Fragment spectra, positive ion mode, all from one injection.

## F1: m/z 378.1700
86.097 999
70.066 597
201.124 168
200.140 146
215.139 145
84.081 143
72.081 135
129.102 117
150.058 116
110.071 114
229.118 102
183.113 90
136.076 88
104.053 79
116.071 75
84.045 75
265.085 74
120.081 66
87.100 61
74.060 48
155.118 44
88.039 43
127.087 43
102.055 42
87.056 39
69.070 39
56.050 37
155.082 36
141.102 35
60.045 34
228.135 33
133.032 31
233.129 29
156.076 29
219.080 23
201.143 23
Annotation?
Likely formula C15H27N3O6S ([M+H]+, ion C15H28N3O6S+). Likely class: Polypeptides. Observed at 125 s.
Assigned peaks: 70.066: C4H8N+ | 72.081: C4H10N+ | 74.060: C3H8NO+ | 84.045: C4H6NO+ | 84.081: C5H10N+ | 86.097: C5H12N+ | 88.039: C3H6NO2+ | 102.055: C4H8NO2+ | 104.053: C4H10NS+ | 110.071: C5H8N3+ | 116.071: C5H10NO2+ | 120.081: C8H10N+ | 127.087: C6H11N2O+ | 136.076: C8H10NO+ | 150.058: C5H12NO2S+ | 155.118: C8H15N2O+ | 183.113: C9H15N2O2+ loss of C6H13NO4S | 200.140: C9H18N3O2+ loss of C6H10O4S | 201.124: C9H17N2O3+ loss of C6H11NO3S | 215.139: C10H19N2O3+ loss of C5H9NO3S | 229.118: C10H17N2O4+ loss of C5H11NO2S | 265.085: C9H17N2O5S+ loss of C6H11NO
Ranked candidates for C15H27N3O6S [M+H]+: Ile-Asp-Met, CCC(C)C(N)C(=O)NC(CC(=O)O)C(=O)NC(CCSC)C(=O)O: 0.07 | Leu-Asp-Met, CSCCC(NC(=O)C(CC(=O)O)NC(=O)C(N)CC(C)C)C(=O)O: 0.04 | none of these: 0.89

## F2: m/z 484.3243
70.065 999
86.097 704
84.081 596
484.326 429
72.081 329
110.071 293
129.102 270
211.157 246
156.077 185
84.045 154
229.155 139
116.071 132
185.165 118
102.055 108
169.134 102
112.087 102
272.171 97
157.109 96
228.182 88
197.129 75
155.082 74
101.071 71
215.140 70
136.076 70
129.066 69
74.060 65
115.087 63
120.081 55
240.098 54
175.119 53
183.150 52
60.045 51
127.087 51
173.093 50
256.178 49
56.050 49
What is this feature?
Likely formula C22H41N7O5 ([M+H]+, ion C22H42N7O5+). Observed at 122 s.
Assigned peaks: 56.050: C3H6N+ | 60.045: C2H6NO+ | 70.065: C4H8N+ | 72.081: C4H10N+ | 74.060: C3H8NO+ | 84.045: C4H6NO+ | 84.081: C5H10N+ | 86.097: C5H12N+ | 101.071: C4H9N2O+ | 102.055: C4H8NO2+ | 110.071: C5H8N3+ | 112.087: C5H10N3+ | 115.087: C5H11N2O+ | 116.071: C5H10NO2+ | 120.081: C8H10N+ | 127.087: C6H11N2O+ | 129.066: C5H9N2O2+ | 136.076: C8H10NO+ | 155.082: C7H11N2O2+ | 156.077: C6H10N3O2+ | 157.109: C6H13N4O+ | 169.134: C9H17N2O+ | 173.093: C7H13N2O3+ | 175.119: C6H15N4O2+ | 183.150: C10H19N2O+ | 185.165: C10H21N2O+ | 197.129: C10H17N2O2+ | 215.140: C10H19N2O3+ | 228.182: C10H22N5O+ | 229.155: C11H21N2O3+ | 240.098: C10H14N3O4+ | 272.171: C11H22N5O3+ | 484.326: precursor

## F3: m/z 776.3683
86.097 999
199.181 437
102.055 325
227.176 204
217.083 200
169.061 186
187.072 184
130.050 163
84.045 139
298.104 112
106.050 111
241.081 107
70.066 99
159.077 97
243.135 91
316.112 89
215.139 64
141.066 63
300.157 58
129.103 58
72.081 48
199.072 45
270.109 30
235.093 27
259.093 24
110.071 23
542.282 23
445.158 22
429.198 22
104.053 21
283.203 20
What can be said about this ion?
Small ions: 169.061 C7H9N2O3+, 159.077 C6H11N2O3+, 141.066 C6H9N2O2+, 130.050 C5H8NO3+, 106.050 C3H8NO3+, 102.055 C4H8NO2+, 86.097 C5H12N+, 84.045 C4H6NO+, 70.066 C4H8N+. No confident formula. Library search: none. Observed at 125 s.

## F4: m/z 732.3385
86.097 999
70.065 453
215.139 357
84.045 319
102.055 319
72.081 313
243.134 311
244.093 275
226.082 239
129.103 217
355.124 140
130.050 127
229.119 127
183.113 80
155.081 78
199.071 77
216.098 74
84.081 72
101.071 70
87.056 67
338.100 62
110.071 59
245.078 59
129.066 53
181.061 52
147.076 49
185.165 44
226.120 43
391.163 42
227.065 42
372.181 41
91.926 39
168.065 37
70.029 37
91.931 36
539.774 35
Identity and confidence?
Ion formula probably C30H50N7O14+. Observed at 123 s.
Assigned peaks: 70.065: C4H8N+ | 72.081: C4H10N+ | 84.045: C4H6NO+ | 84.081: C5H10N+ | 86.097: C5H12N+ | 87.056: C3H7N2O+ | 101.071: C4H9N2O+ | 102.055: C4H8NO2+ | 110.071: C5H8N3+ | 129.066: C5H9N2O2+ | 130.050: C5H8NO3+ | 147.076: C5H11N2O3+ | 155.081: C7H11N2O2+ | 181.061: C8H9N2O3+ | 183.113: C9H15N2O2+ | 185.165: C10H21N2O+ | 199.071: C8H11N2O4+ | 215.139: C10H19N2O3+ | 216.098: C8H14N3O4+ | 226.082: C9H12N3O4+ | 226.120: C10H16N3O3+ | 229.119: C10H17N2O4+ | 243.134: C11H19N2O4+ | 244.093: C9H14N3O5+ | 245.078: C10H9N6O2+ | 338.100: C15H12N7O3+ | 372.181: C21H26NO5+ | 391.163: C18H23N4O6+

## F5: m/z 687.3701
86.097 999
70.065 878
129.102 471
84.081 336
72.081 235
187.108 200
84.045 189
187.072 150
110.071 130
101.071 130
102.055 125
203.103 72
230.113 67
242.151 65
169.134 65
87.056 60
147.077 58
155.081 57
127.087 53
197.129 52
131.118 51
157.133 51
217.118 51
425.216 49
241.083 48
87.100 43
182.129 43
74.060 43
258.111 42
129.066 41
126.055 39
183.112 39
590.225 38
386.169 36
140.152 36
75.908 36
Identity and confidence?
Small ions: 169.134 C9H17N2O+, 147.077 C5H11N2O3+, 131.118 C6H15N2O+, 127.087 C6H11N2O+, 110.071 C5H8N3+, 102.055 C4H8NO2+, 101.071 C4H9N2O+, 87.056 C3H7N2O+, 86.097 C5H12N+, 84.081 C5H10N+, 84.045 C4H6NO+, 72.081 C4H10N+, 70.065 C4H8N+. No confident formula. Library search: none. Observed at 122 s.

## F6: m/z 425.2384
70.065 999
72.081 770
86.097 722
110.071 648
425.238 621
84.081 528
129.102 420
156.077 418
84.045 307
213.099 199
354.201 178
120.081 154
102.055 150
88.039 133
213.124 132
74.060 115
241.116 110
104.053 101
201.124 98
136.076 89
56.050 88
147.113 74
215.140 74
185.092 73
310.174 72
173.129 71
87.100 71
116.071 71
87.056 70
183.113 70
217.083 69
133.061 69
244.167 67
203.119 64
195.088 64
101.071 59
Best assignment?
Ion formula probably C18H34N4NaO6+. This scan alone may not settle the call. Observed at 123 s.
Assigned peaks: 56.050: C3H6N+ | 70.065: C4H8N+ | 72.081: C4H10N+ | 74.060: C3H8NO+ | 84.045: C4H6NO+ | 84.081: C5H10N+ | 86.097: C5H12N+ | 87.056: C3H7N2O+ | 88.039: C3H6NO2+ | 101.071: C4H9N2O+ | 102.055: C4H8NO2+ | 110.071: C5H8N3+ | 116.071: C5H10NO2+ | 120.081: C8H10N+ | 133.061: C4H9N2O3+ | 136.076: C8H10NO+ | 147.113: C6H15N2O2+ | 156.077: C6H10N3O2+ | 173.129: C8H17N2O2+ | 183.113: C9H15N2O2+ | 185.092: C8H13N2O3+ | 195.088: C8H11N4O2+ | 201.124: C9H17N2O3+ | 203.119: C12H15N2O+ | 213.099: C8H13N4O3+ | 213.124: C10H17N2O3+ | 217.083: C8H13N2O5+ | 241.116: C9H18N2NaO4+ loss of C9H16N2O2 | 310.174: C13H25N3NaO4+ loss of C5H9NO2 | 354.201: C15H29N3NaO5+ loss of C3H5NO | 425.238: precursor

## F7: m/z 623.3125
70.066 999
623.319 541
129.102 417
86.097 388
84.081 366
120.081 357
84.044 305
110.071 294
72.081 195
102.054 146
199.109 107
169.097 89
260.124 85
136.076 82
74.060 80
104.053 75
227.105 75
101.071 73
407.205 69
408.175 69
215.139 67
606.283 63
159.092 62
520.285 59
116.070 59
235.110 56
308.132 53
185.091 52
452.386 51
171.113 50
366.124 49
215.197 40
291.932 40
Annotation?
Small ions: 171.113 C8H15N2O2+, 159.092 C10H11N2+, 136.076 C8H10NO+, 120.081 C8H10N+, 116.070 C5H10NO2+, 110.071 C5H8N3+, 102.054 C4H8NO2+, 101.071 C4H9N2O+, 86.097 C5H12N+, 84.081 C5H10N+, 84.044 C4H6NO+, 74.060 C3H8NO+, 72.081 C4H10N+, 70.066 C4H8N+. Ranked ion formulas (unconfirmed): C30H47N4O8S+ 0.12. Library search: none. Observed at 123 s.

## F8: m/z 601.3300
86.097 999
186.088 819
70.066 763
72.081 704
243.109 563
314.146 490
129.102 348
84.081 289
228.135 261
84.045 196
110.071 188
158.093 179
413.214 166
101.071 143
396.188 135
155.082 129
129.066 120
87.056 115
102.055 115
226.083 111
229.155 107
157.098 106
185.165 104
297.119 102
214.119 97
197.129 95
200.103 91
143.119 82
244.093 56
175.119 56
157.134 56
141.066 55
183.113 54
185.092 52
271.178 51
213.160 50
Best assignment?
Small ions: 158.093 C6H12N3O2+, 157.134 C8H17N2O+, 157.098 C7H13N2O2+, 155.082 C7H11N2O2+, 143.119 C7H15N2O+, 141.066 C6H9N2O2+, 129.066 C5H9N2O2+, 110.071 C5H8N3+, 102.055 C4H8NO2+, 101.071 C4H9N2O+, 87.056 C3H7N2O+, 86.097 C5H12N+, 84.081 C5H10N+, 84.045 C4H6NO+, 72.081 C4H10N+, 70.066 C4H8N+. No confident formula. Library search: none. Observed at 121 s.

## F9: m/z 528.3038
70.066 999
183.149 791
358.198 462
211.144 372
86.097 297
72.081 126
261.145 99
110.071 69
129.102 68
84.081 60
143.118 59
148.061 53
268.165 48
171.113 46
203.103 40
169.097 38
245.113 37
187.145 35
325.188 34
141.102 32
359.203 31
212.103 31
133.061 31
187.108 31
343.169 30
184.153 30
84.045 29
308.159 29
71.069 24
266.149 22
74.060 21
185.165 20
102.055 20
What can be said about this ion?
Ion formula probably C24H42N5O8+. Observed at 124 s.
Assigned peaks: 70.066: C4H8N+ | 72.081: C4H10N+ | 84.081: C5H10N+ | 86.097: C5H12N+ | 110.071: C5H8N3+ | 143.118: C7H15N2O+ | 148.061: C5H10NO4+ | 171.113: C8H15N2O2+ | 183.149: C10H19N2O+ | 203.103: C8H15N2O4+ | 211.144: C11H19N2O2+ | 261.145: C11H21N2O5+ | 268.165: C13H22N3O3+ | 358.198: C16H28N3O6+ loss of C8H14N2O2

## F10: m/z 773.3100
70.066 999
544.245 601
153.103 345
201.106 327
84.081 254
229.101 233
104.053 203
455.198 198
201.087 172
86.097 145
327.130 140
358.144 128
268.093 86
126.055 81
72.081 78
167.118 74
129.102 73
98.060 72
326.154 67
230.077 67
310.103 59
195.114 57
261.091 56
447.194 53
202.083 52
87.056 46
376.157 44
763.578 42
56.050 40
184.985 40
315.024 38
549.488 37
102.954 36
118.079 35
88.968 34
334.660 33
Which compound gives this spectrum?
Small ions: 153.103 C8H13N2O+, 126.055 C6H8NO2+, 98.060 C5H8NO+, 86.097 C5H12N+, 84.081 C5H10N+, 72.081 C4H10N+, 70.066 C4H8N+. No confident formula. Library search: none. Observed at 122 s.

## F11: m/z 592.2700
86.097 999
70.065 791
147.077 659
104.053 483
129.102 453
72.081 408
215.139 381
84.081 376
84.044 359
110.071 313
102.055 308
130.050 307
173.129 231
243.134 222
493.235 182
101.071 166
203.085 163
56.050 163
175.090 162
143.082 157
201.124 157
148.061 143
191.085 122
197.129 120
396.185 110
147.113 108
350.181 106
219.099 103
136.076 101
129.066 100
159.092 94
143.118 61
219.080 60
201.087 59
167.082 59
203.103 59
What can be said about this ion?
Ion formula probably C26H38N7O9+. Another ion of the same compound would help confirm this. Observed at 123 s.
Assigned peaks: 56.050: C3H6N+ | 70.065: C4H8N+ | 72.081: C4H10N+ | 84.044: C4H6NO+ | 84.081: C5H10N+ | 86.097: C5H12N+ | 101.071: C4H9N2O+ | 102.055: C4H8NO2+ | 110.071: C5H8N3+ | 129.066: C5H9N2O2+ | 130.050: C5H8NO3+ | 136.076: C8H10NO+ | 143.082: C6H11N2O2+ | 143.118: C7H15N2O+ | 147.077: C5H11N2O3+ | 147.113: C6H15N2O2+ | 148.061: C5H10NO4+ | 159.092: C10H11N2+ | 167.082: C8H11N2O2+ | 173.129: C8H17N2O2+ | 191.085: C15H11+ | 197.129: C10H17N2O2+ | 201.087: C8H13N2O4+ | 201.124: C9H17N2O3+ | 203.103: C8H15N2O4+ | 215.139: C10H19N2O3+ | 243.134: C11H19N2O4+ | 350.181: C15H28NO8+ | 396.185: C12H26N7O8+ loss of C14H12O

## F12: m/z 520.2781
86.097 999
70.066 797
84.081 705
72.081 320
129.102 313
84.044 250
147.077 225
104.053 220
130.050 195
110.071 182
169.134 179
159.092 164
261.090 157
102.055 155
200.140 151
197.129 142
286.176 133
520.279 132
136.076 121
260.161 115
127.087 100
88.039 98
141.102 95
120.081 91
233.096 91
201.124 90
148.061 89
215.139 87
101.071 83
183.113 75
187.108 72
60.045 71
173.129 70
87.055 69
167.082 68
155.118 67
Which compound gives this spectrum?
Small ions: 173.129 C8H17N2O2+, 169.134 C9H17N2O+, 167.082 C8H11N2O2+, 159.092 C10H11N2+, 155.118 C8H15N2O+, 147.077 C5H11N2O3+, 141.102 C7H13N2O+, 136.076 C8H10NO+, 130.050 C5H8NO3+, 127.087 C6H11N2O+, 120.081 C8H10N+, 110.071 C5H8N3+, 102.055 C4H8NO2+, 101.071 C4H9N2O+, 88.039 C3H6NO2+, 87.055 C3H7N2O+, 86.097 C5H12N+, 84.081 C5H10N+, 84.044 C4H6NO+, 72.081 C4H10N+, 70.066 C4H8N+, 60.045 C2H6NO+. Ranked ion formulas (unconfirmed): C23H43N3O8P+ 0.10. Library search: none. Observed at 121 s.

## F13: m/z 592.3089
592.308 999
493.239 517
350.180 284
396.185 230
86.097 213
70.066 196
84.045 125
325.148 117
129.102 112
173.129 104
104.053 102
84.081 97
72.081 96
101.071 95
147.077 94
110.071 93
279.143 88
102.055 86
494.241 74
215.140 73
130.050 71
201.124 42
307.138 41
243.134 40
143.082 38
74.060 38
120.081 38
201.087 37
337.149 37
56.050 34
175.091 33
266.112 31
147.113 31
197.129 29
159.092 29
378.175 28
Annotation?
Ion formula probably C25H43N7NaO8+. Observed at 125 s.
Assigned peaks: 56.050: C3H6N+ | 70.066: C4H8N+ | 72.081: C4H10N+ | 74.060: C3H8NO+ | 84.045: C4H6NO+ | 84.081: C5H10N+ | 86.097: C5H12N+ | 101.071: C4H9N2O+ | 102.055: C4H8NO2+ | 110.071: C5H8N3+ | 120.081: C8H10N+ | 130.050: C5H8NO3+ | 143.082: C6H11N2O2+ | 147.077: C5H11N2O3+ | 147.113: C6H15N2O2+ | 159.092: C10H11N2+ | 173.129: C8H17N2O2+ | 197.129: C10H17N2O2+ | 201.087: C8H13N2O4+ | 201.124: C9H17N2O3+ | 215.140: C10H19N2O3+ | 243.134: C11H19N2O4+ | 337.149: C13H22N4NaO5+ | 493.239: C20H34N6NaO7+ loss of C5H9NO | 592.308: precursor

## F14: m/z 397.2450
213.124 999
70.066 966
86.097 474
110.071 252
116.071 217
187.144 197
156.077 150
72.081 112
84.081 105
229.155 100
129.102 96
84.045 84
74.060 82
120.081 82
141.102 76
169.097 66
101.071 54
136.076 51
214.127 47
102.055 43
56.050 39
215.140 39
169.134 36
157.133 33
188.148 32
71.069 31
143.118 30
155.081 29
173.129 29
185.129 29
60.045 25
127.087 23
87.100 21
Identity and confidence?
Likely formula C19H32N4O5 ([M+H]+, ion C19H33N4O5+). Likely class: Polypeptides. Observed at 127 s.
Assigned peaks: 70.066: C4H8N+ | 72.081: C4H10N+ | 74.060: C3H8NO+ | 84.045: C4H6NO+ | 84.081: C5H10N+ | 86.097: C5H12N+ | 101.071: C4H9N2O+ | 102.055: C4H8NO2+ | 110.071: C5H8N3+ | 116.071: C5H10NO2+ | 120.081: C8H10N+ | 136.076: C8H10NO+ | 141.102: C7H13N2O+ | 156.077: C6H10N3O2+ | 169.097: C8H13N2O2+ | 187.144: C9H19N2O2+ | 213.124: C10H17N2O3+ loss of C9H16N2O2 | 229.155: C11H21N2O3+ loss of C8H12N2O2

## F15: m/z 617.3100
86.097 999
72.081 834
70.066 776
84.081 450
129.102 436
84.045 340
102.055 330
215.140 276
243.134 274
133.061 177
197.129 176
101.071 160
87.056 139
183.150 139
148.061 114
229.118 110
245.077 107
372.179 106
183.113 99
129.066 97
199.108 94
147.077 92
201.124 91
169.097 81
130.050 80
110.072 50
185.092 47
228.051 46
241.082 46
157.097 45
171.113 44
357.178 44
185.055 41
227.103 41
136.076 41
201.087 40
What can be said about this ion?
Small ions: 169.097 C8H13N2O2+, 148.061 C5H10NO4+, 147.077 C5H11N2O3+, 130.050 C5H8NO3+, 129.066 C5H9N2O2+, 110.072 C5H8N3+, 102.055 C4H8NO2+, 101.071 C4H9N2O+, 87.056 C3H7N2O+, 86.097 C5H12N+, 84.081 C5H10N+, 84.045 C4H6NO+, 72.081 C4H10N+, 70.066 C4H8N+. Ranked ion formulas (unconfirmed): C29H49N2O10S+ 0.27. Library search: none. Observed at 124 s.

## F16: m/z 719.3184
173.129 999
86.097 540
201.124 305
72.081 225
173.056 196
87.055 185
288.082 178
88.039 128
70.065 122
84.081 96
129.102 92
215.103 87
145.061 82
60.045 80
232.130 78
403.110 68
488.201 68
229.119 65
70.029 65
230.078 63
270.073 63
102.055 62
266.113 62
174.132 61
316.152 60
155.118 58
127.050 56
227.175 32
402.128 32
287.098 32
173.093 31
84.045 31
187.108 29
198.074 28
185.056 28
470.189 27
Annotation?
Ion formula probably C28H47N8O14+. Observed at 125 s.
Assigned peaks: 60.045: C2H6NO+ | 70.029: C3H4NO+ | 70.065: C4H8N+ | 72.081: C4H10N+ | 84.081: C5H10N+ | 86.097: C5H12N+ | 87.055: C3H7N2O+ | 88.039: C3H6NO2+ | 102.055: C4H8NO2+ | 127.050: C5H7N2O2+ | 145.061: C5H9N2O3+ | 155.118: C8H15N2O+ | 173.056: C6H9N2O4+ | 173.129: C8H17N2O2+ | 201.124: C9H17N2O3+ | 215.103: C9H15N2O4+ | 230.078: C8H12N3O5+ | 232.130: C9H18N3O4+ | 266.113: C12H16N3O4+ | 270.073: C10H12N3O6+

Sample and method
Organism or sample type: Mus musculus
Instrument: Q Exactive
Study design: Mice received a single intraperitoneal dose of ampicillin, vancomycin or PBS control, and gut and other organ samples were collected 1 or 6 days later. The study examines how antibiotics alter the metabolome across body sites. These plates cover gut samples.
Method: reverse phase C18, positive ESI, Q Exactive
Extract: methanol-water (1:1)
Title: ABX 3D Mouse Plates 1-16
